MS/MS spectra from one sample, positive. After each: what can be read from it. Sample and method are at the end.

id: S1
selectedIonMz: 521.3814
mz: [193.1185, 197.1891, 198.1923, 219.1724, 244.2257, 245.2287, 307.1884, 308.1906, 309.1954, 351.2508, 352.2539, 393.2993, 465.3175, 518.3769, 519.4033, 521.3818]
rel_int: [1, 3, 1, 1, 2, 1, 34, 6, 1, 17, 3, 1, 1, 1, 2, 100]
ion: [null, "C13H25O+", null, null, null, null, "C16H28NaO4+", null, null, "C19H36NaO4+", null, null, null, null, null, "C29H54NaO6+ (precursor)"]
Call: Best ion formula, uncertain: C29H54NaO6+. Retention time: 402 s.

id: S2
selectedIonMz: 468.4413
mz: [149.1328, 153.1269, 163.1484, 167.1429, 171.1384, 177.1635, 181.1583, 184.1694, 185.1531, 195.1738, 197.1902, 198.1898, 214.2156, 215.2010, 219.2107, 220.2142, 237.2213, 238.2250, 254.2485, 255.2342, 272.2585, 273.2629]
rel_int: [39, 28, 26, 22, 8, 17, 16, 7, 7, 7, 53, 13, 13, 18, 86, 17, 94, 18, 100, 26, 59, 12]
ion: ["C11H17+", "C10H17O+", "C12H19+", "C11H19O+", "C10H19O2+", "C13H21+", "C12H21O+", "C11H22NO+", "C11H21O2+", "C13H23O+", "C13H25O+", null, "C13H28NO+", "C13H27O2+", "C16H27+", null, "C16H29O+", null, "C16H32NO+", null, "C16H34NO2+", null]
Call: C29H58NO3+; most likely C29H57NO3 as [M+H]+. No structure assigned. (p = 0.76). Retention time: 405 s.
Ranked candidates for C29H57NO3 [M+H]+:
  0.11 CCCCCCCCCCCCCC(CC(N)=O)OC(=O)CCCCCCCCCCCC (in silico)
  0.89 something else

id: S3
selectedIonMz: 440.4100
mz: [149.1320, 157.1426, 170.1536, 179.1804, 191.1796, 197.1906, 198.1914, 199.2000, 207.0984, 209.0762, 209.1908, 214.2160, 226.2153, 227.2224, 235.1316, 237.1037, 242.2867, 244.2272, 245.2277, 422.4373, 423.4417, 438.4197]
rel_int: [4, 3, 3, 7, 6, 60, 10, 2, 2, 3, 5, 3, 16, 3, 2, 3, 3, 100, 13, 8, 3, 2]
ion: [null, null, null, null, "C14H23+", "C13H25O+", null, null, null, null, "C14H25O+", null, null, null, null, null, null, "C14H30NO2+", null, null, null, null]
Call: C27H54NO3+; most likely C27H53NO3 as [M+H]+. No structure assigned. (p = 0.77). Retention time: 406 s.

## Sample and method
Acquired on: maXis
Material: synthetic acyl ester mixture with fatty acid C13:0
Method: LC-MS/MS, maXis Q-ToF, positive mode
Run type: standard
Dataset: Synthetic mixtures of acyl esters
